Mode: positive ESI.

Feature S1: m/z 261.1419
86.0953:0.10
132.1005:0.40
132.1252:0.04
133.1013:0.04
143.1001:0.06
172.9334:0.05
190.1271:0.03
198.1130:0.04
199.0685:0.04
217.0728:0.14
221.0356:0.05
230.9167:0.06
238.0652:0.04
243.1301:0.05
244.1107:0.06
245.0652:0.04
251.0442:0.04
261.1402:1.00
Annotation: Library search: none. No confident formula. Precursor loses H2O to 243.1301, C5H7NO3 to 132.1005. Small ions: 86.0953 C5H12N+. Possible markers: 86.0953 (leucine or isoleucine immonium). Eluted at 87 s.

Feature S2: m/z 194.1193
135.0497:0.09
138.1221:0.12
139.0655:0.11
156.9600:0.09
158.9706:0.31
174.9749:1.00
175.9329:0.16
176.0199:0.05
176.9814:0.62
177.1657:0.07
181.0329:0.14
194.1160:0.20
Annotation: Best ion formula, uncertain: C11H16NO2+. This scan alone may not settle the call. Much of the strong signal is not assigned to this ion. Eluted at 89 s.

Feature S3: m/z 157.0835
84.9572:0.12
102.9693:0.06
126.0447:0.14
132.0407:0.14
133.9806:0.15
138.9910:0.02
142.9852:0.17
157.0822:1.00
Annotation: Best ion formula, uncertain: C6H14NaO3+. This scan alone may not settle the call. Eluted at 90 s.

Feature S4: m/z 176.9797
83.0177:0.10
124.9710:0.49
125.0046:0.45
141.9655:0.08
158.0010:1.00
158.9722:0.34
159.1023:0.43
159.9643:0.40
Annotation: Reads as inorganic or metal-containing ion. This scan alone may not settle the call. Confidence 0.76. Eluted at 91 s.

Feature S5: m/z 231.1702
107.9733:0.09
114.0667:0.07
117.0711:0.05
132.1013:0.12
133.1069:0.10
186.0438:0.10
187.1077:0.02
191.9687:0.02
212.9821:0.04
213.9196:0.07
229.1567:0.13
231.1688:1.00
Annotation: Best ion formula, uncertain: C11H23N2O3+. This scan alone may not settle the call. Eluted at 93 s.

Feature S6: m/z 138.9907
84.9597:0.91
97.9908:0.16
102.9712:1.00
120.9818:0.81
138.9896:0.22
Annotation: Probably not a sample metabolite as such: calcium adduct ion, CaCH7O5+. Confidence 0.79. Eluted at 93 s.

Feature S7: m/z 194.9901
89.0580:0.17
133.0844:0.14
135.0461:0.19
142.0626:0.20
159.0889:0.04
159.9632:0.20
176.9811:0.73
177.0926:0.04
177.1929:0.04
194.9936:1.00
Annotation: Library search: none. No confident formula. Precursor loses H2O to 176.9811. Eluted at 95 s.

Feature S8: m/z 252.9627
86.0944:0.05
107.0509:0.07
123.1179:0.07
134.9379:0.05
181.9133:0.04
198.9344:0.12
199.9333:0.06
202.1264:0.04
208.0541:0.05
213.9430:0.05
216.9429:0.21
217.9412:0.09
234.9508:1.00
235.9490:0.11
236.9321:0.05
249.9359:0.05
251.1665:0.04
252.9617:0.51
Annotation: Reads as inorganic or metal-containing ion. Confidence 0.80. Eluted at 97 s.

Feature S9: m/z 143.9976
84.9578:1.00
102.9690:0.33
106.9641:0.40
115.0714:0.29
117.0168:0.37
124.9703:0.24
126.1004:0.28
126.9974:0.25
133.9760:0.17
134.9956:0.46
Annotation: Reads as inorganic or metal-containing ion. This scan alone may not settle the call. Confidence 0.69. Eluted at 98 s.

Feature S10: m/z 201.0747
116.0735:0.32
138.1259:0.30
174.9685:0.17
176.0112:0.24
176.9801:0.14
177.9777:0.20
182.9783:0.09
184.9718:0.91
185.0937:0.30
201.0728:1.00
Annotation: Reads as inorganic or metal-containing ion. This scan alone may not settle the call. Confidence 0.78. Eluted at 99 s.

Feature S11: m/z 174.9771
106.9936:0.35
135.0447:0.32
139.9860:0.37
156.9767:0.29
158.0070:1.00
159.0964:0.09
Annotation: Reads as inorganic or metal-containing ion. This scan alone may not settle the call. Confidence 0.72. Eluted at 101 s.

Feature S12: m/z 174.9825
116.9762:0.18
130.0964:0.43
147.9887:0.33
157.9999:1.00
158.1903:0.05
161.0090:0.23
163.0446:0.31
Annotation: Reads as inorganic or metal-containing ion. This scan alone may not settle the call. Confidence 0.67. Eluted at 106 s.

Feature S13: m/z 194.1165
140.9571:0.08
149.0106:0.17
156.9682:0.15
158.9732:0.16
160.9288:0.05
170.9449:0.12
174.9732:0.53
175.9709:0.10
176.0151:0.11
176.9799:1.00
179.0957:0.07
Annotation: Best ion formula, uncertain: C11H16NO2+. This scan alone may not settle the call. Much of the strong signal is not assigned to this ion. Eluted at 108 s.

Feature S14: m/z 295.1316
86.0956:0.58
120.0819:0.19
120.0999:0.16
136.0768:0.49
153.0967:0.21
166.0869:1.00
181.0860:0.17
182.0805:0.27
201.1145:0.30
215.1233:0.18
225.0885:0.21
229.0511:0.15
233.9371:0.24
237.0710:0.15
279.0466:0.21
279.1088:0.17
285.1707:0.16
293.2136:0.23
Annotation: Tentatively Glutamylphenylalanine, NC(CCC(=O)NC(Cc1ccccc1)C(=O)O)C(=O)O (C14H18N2O5, [M+H]+). This scan alone may not settle the call. Confidence 0.52. Eluted at 110 s.
Structure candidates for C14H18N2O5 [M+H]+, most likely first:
- Glutamylphenylalanine, NC(CCC(=O)NC(Cc1ccccc1)C(=O)O)C(=O)O (0.52)
- 4-amino-4-[(1-carboxy-2-phenylethyl)carbamoyl]butanoic acid, NC(CCC(=O)O)C(=O)NC(Cc1ccccc1)C(=O)O (0.05)
- CC(=O)NC(CO)C(=O)NC(Cc1ccccc1)C(=O)O (0.04)
- not listed (0.39)
Peaks:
- 86.0956 C5H12N+
- 120.0819 C8H10N+
- 136.0768 C8H10NO+
- 166.0869 C9H12NO2+
- 181.0860 C10H13O3+
- 182.0805 C9H12NO3+
- 225.0885 C10H13N2O4+ (loss of C4H6O)

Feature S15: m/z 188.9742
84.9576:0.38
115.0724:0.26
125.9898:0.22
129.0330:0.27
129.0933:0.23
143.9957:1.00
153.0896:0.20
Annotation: Reads as inorganic or metal-containing ion. This scan alone may not settle the call. Confidence 0.78. Eluted at 112 s.

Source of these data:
Organism: Homo sapiens
Acquired on: maXis
Preparation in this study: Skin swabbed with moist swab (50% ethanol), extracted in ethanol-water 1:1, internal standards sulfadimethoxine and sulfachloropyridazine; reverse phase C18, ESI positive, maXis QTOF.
Sample: method: C18 reverse phase, ESI positive, maXis; material: facial skin swab; extract: ethanol-water 1:1; clinical group: healthy
Project: Shiseido skin samples
